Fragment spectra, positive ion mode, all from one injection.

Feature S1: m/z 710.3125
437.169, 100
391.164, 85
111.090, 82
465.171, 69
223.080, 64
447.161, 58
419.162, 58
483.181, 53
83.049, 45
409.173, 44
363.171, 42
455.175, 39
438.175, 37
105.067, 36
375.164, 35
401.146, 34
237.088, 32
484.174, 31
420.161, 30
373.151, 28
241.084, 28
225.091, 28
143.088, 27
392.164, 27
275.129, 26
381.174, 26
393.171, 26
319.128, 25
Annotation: Ion formula C38H48NO12+; adduct and structure open. This scan alone may not settle the call. Estimated probability 0.93. tR 24.2 min.
Peak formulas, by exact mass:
- m/z 83.049 C5H7O+
- m/z 223.080 C8H15O7+
- m/z 237.088 C16H13O2+
- m/z 241.084 C15H13O3+
- m/z 275.129 C19H17NO+•
- m/z 363.171 C27H23O+
- m/z 373.151 C20H23NO6+•
- m/z 375.164 C17H27O9+
- m/z 381.174 C16H29O10+
- m/z 392.164 C17H28O10+•
- m/z 401.146 C21H23NO7+•
- m/z 409.173 C20H27NO8+•
- m/z 420.161 C21H26NO8+
- m/z 447.161 C23H27O9+
- m/z 455.175 C21H29NO10+•
- m/z 465.171 C23H29O10+
- m/z 483.181 C23H31O11+

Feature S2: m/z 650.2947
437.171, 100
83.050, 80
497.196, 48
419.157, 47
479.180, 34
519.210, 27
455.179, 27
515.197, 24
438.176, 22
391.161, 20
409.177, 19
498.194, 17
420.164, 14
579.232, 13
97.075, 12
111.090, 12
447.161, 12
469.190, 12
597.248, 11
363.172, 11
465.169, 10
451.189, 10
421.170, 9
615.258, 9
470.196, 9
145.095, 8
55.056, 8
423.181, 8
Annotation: Ion formula C36H44NO10+; adduct and structure open. Estimated probability 0.97. tR 24.2 min.
Peak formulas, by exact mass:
- m/z 83.050 C5H7O+
- m/z 363.172 C27H23O+
- m/z 409.177 C28H25O3+
- m/z 419.157 C21H25NO8+•
- m/z 420.164 C21H26NO8+
- m/z 447.161 C23H27O9+
- m/z 455.179 C29H27O5+
- m/z 470.196 C29H28NO5+
- m/z 479.180 C23H29NO10+•
- m/z 519.210 C26H33NO10+•
- m/z 579.232 C36H35O7+
- m/z 597.248 C36H37O8+
- m/z 615.258 C36H39O9+

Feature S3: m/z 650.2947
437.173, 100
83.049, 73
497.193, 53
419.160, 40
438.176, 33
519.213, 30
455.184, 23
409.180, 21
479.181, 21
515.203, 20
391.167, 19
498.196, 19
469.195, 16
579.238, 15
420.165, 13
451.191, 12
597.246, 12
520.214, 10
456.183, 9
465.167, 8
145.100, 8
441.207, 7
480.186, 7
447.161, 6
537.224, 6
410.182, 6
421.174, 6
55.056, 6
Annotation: Likely formula C36H40O10 ([M+NH4]+, ion C36H44NO10+). tR 24.1 min.

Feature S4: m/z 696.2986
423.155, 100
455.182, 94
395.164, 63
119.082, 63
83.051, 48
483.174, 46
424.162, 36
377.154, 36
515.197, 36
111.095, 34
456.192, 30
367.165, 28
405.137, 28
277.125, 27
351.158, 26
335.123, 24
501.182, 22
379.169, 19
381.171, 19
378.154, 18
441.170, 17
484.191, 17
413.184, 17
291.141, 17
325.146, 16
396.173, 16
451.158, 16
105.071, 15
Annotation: Best ion formula, uncertain: C37H46NO12+. Estimated probability 0.57. tR 24.2 min.
Peak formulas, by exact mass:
- m/z 277.125 C12H21O7+
- m/z 291.141 C13H23O7+
- m/z 325.146 C13H25O9+
- m/z 351.158 C22H23O4+
- m/z 367.165 C26H23O2+
- m/z 377.154 C27H21O2+
- m/z 378.154 C19H24NO7+
- m/z 379.169 C27H23O2+
- m/z 381.171 C16H29O10+
- m/z 395.164 C27H23O3+
- m/z 405.137 C17H25O11+
- m/z 424.162 C28H24O4+•
- m/z 451.158 C22H27O10+
- m/z 455.182 C29H27O5+
- m/z 456.192 C29H28O5+•
- m/z 483.174 C22H29NO11+•
- m/z 501.182 C22H31NO12+•
- m/z 515.197 C23H33NO12+•

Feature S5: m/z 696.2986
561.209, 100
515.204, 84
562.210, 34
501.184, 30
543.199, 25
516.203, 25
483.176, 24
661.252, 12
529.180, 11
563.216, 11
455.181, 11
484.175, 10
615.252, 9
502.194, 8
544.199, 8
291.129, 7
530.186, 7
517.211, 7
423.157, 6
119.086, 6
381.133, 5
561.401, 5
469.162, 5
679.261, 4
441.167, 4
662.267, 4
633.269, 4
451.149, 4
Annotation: Ion formula C37H46NO12+; adduct and structure open. This scan alone may not settle the call. Estimated probability 0.96. tR 24.2 min.
Peak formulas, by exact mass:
- m/z 119.086 C9H11+
- m/z 381.133 C22H21O6+
- m/z 441.167 C28H25O5+
- m/z 455.181 C29H27O5+
- m/z 484.175 C22H30NO11+
- m/z 501.184 C30H29O7+
- m/z 515.204 C31H31O7+
- m/z 516.203 C23H34NO12+
- m/z 561.209 C32H33O9+
- m/z 615.252 C36H39O9+

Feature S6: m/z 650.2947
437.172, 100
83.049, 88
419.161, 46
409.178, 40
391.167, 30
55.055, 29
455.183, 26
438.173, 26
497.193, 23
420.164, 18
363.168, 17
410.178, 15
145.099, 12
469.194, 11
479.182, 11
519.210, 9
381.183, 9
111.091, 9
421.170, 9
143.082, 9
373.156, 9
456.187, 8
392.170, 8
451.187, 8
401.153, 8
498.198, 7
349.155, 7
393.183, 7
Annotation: Likely formula C36H40O10 ([M+NH4]+, ion C36H44NO10+). tR 24.1 min.

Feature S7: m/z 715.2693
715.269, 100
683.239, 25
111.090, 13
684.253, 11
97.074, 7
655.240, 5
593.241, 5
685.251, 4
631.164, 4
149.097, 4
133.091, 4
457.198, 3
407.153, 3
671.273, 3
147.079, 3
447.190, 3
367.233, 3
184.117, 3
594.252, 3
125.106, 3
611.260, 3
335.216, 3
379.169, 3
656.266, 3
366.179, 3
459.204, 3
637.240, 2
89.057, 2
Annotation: Ion formula C38H44NaO12+; adduct and structure open. This ion alone may not settle the call. tR 24.1 min.

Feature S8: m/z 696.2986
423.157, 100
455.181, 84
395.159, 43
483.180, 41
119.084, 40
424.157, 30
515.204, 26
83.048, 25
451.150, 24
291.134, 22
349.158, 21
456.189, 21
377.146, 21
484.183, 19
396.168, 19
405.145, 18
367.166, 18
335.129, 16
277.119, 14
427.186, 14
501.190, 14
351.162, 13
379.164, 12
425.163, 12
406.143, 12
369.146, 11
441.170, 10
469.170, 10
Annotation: Ion formula C37H46NO12+; adduct and structure open. Class: Prenol lipids. This scan alone may not settle the call. Estimated probability 0.96. tR 24.1 min.
Peak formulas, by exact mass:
- m/z 83.048 C5H7O+
- m/z 277.119 C19H17O2+
- m/z 335.129 C24H17NO+•
- m/z 349.158 C26H21O+
- m/z 351.162 C15H27O9+
- m/z 367.166 C26H23O2+
- m/z 369.146 C25H21O3+
- m/z 377.146 C19H23NO7+•
- m/z 396.168 C27H24O3+•
- m/z 406.143 C17H26O11+•
- m/z 427.186 C28H27O4+
- m/z 455.181 C29H27O5+
- m/z 456.189 C29H28O5+•
- m/z 469.170 C22H29O11+
- m/z 515.204 C31H31O7+

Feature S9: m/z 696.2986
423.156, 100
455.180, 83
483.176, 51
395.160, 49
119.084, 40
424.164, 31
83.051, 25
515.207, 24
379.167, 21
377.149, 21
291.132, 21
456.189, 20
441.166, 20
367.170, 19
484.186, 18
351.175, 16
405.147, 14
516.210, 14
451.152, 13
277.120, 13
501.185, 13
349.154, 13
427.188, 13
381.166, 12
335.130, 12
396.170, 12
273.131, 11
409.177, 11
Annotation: Ion formula C37H46NO12+; adduct and structure open. This scan alone may not settle the call. Estimated probability 0.96. tR 24.2 min.
Peak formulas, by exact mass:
- m/z 119.084 C9H11+
- m/z 273.131 C13H21O6+
- m/z 277.120 C19H17O2+
- m/z 335.130 C14H23O9+
- m/z 367.170 C26H23O2+
- m/z 377.149 C27H21O2+
- m/z 379.167 C27H23O2+
- m/z 381.166 C23H25O5+
- m/z 395.160 C27H23O3+
- m/z 396.170 C27H24O3+•
- m/z 409.177 C28H25O3+
- m/z 424.164 C28H24O4+•
- m/z 427.188 C28H27O4+
- m/z 441.166 C28H25O5+
- m/z 455.180 C29H27O5+
- m/z 456.189 C29H28O5+•
- m/z 484.186 C30H28O6+•
- m/z 501.185 C30H29O7+
- m/z 516.210 C31H32O7+•

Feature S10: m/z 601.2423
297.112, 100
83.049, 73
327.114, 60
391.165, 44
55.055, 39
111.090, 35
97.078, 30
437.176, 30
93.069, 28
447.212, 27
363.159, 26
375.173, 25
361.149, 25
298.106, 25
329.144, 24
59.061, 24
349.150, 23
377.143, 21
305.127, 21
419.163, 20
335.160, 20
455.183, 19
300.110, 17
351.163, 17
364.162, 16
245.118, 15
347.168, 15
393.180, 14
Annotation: Neutral losses: C6H10O4 to 455.183. Low-mass fragments fit 93.069 C7H9+, 59.061 C2H7N2+, 55.055 C4H7+. tR 24.9 min.

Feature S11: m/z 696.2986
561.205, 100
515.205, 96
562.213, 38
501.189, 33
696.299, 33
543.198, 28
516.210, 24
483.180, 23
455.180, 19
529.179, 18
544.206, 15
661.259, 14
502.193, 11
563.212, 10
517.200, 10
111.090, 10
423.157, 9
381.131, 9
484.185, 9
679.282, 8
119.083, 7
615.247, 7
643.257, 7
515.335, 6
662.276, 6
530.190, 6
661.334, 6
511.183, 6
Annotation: Likely formula C37H42O12 ([M+NH4]+, ion C37H46NO12+). Class: Prenol lipids. This scan alone may not settle the call. Estimated probability 0.91. tR 24.2 min.
Peak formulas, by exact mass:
- m/z 381.131 C22H21O6+
- m/z 455.180 C29H27O5+
- m/z 501.189 C30H29O7+
- m/z 515.205 C31H31O7+
- m/z 544.206 C32H32O8+•
- m/z 561.205 C32H33O9+
- m/z 562.213 C32H34O9+•
- m/z 661.259 C37H41O11+
- m/z 696.299 C37H46NO12+ (precursor)

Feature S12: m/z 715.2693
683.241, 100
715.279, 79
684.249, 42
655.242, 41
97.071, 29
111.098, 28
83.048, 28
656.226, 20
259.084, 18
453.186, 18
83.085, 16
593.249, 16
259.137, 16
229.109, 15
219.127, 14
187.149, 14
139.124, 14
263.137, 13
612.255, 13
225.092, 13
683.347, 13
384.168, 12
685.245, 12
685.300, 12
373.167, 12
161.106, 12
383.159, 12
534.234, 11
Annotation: Neutral losses: CH4O to 683.241. Low-mass fragments fit 139.124 C8H15N2+, 83.085 C6H11+. tR 24.1 min.

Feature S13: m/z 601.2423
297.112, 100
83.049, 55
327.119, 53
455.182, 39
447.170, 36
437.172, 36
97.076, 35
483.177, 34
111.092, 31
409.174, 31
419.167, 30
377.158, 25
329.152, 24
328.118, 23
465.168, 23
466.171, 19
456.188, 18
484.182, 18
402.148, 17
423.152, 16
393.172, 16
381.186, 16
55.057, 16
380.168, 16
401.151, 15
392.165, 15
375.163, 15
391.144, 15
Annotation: Neutral losses: C6H10O4 to 455.182. Low-mass fragments fit 111.092 C6H11N2+, 97.076 C5H9N2+. tR 24.9 min.

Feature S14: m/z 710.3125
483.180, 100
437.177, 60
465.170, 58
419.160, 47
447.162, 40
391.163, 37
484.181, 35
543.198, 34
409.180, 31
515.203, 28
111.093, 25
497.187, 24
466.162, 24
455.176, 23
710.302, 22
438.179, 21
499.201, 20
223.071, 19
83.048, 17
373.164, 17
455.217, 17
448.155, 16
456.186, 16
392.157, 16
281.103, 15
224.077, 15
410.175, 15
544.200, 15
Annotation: Best ion formula, uncertain: C38H48NO12+. Estimated probability 0.57. tR 24.2 min.
Peak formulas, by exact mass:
- m/z 83.048 C5H7O+
- m/z 224.077 C7H14NO7+
- m/z 281.103 C17H15NO3+•
- m/z 373.164 C21H25O6+
- m/z 391.163 C20H25NO7+•
- m/z 392.157 C24H24O5+•
- m/z 409.180 C28H25O3+
- m/z 410.175 C27H24NO3+
- m/z 437.177 C22H29O9+
- m/z 447.162 C23H27O9+
- m/z 455.176 C21H29NO10+•
- m/z 455.217 C30H31O4+
- m/z 456.186 C21H30NO10+
- m/z 465.170 C23H29O10+
- m/z 466.162 C26H26O8+•
- m/z 497.187 C23H31NO11+•
- m/z 499.201 C23H33NO11+•
- m/z 515.203 C31H31O7+

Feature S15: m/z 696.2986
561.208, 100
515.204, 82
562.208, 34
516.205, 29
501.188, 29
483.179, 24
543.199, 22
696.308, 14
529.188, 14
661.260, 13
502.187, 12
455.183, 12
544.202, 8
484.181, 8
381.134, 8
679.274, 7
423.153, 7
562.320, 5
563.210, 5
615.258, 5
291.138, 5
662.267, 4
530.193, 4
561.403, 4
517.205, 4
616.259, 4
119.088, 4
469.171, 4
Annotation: Ion formula C37H46NO12+; adduct and structure open. Class: Prenol lipids. This scan alone may not settle the call. Estimated probability 0.96. tR 24.1 min.
Peak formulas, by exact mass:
- m/z 291.138 C20H19O2+
- m/z 455.183 C29H27O5+
- m/z 501.188 C30H29O7+
- m/z 515.204 C31H31O7+
- m/z 517.205 C27H33O10+
- m/z 529.188 C27H31NO10+•
- m/z 561.208 C32H33O9+
- m/z 562.208 C31H32NO9+
- m/z 615.258 C36H39O9+
- m/z 661.260 C37H41O11+
- m/z 679.274 C37H43O12+

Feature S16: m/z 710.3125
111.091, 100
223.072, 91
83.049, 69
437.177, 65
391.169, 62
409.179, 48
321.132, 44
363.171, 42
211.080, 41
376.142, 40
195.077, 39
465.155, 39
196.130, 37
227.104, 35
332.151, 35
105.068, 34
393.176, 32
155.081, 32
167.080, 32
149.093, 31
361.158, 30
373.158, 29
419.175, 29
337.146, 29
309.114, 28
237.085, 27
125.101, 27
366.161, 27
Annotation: Ion formula C38H48NO12+; adduct and structure open. This scan alone may not settle the call. Estimated probability 0.92. tR 24.2 min.
Peak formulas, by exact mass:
- m/z 83.049 C5H7O+
- m/z 211.080 C7H15O7+
- m/z 309.114 C22H15NO+•
- m/z 321.132 C17H21O6+
- m/z 332.151 C11H26NO10+
- m/z 337.146 C14H25O9+
- m/z 361.158 C27H21O+
- m/z 363.171 C27H23O+
- m/z 366.161 C26H22O2+•
- m/z 373.158 C28H21O+
- m/z 376.142 C12H26NO12+
- m/z 409.179 C28H25O3+
- m/z 419.175 C18H29NO10+•
- m/z 437.177 C22H29O9+
- m/z 465.155 C26H25O8+

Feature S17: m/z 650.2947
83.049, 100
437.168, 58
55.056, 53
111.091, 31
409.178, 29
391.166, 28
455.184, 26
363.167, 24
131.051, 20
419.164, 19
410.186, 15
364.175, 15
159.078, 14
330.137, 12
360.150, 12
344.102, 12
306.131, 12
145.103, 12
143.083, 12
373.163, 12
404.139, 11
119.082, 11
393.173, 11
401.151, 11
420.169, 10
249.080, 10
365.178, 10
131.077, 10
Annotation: Ion formula C36H44NO10+; adduct and structure open. This scan alone may not settle the call. Estimated probability 0.95. tR 24.3 min.
Peak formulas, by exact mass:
- m/z 83.049 C5H7O+
- m/z 306.131 C16H20NO5+
- m/z 330.137 C11H24NO10+
- m/z 344.102 C22H16O4+•
- m/z 363.167 C19H25NO6+•
- m/z 364.175 C19H26NO6+
- m/z 365.178 C16H29O9+
- m/z 373.163 C21H25O6+
- m/z 393.173 C17H29O10+
- m/z 409.178 C28H25O3+
- m/z 410.186 C28H26O3+•
- m/z 437.168 C21H27NO9+•
- m/z 455.184 C29H27O5+

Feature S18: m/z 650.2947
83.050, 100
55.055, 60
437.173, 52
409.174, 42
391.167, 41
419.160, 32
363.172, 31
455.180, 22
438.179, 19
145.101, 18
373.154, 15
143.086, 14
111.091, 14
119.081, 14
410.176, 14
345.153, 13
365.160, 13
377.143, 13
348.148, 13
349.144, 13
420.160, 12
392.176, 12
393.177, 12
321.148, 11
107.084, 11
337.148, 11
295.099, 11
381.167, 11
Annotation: Ion formula C36H44NO10+; adduct and structure open. Estimated probability 0.97. tR 24.2 min.
Peak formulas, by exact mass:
- m/z 55.055 C4H7+
- m/z 107.084 C8H11+
- m/z 143.086 C11H11+
- m/z 145.101 C11H13+
- m/z 295.099 C11H19O9+
- m/z 321.148 C21H21O3+
- m/z 337.148 C14H25O9+
- m/z 345.153 C16H25O8+
- m/z 348.148 C26H20O+•
- m/z 363.172 C27H23O+
- m/z 377.143 C16H25O10+
- m/z 381.167 C23H25O5+
- m/z 392.176 C28H24O2+•
- m/z 393.177 C20H27NO7+•
- m/z 409.174 C20H27NO8+•
- m/z 420.160 C21H26NO8+
- m/z 455.180 C29H27O5+

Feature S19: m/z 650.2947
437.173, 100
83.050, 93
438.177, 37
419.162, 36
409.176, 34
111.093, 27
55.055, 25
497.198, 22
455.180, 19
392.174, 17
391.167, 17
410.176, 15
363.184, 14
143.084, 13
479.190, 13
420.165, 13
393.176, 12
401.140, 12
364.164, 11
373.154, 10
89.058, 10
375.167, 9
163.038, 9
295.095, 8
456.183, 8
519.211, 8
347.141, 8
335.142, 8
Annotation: Ion formula C36H44NO10+; adduct and structure open. tR 24.3 min.

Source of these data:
Organism or sample type: Sarcandra hainanensis
MS platform: 6520B Q-TOF LC/MS
Material: plant extract
Project: UPLC-MS/MS data of Sarcandra hainanensis extract
MassIVE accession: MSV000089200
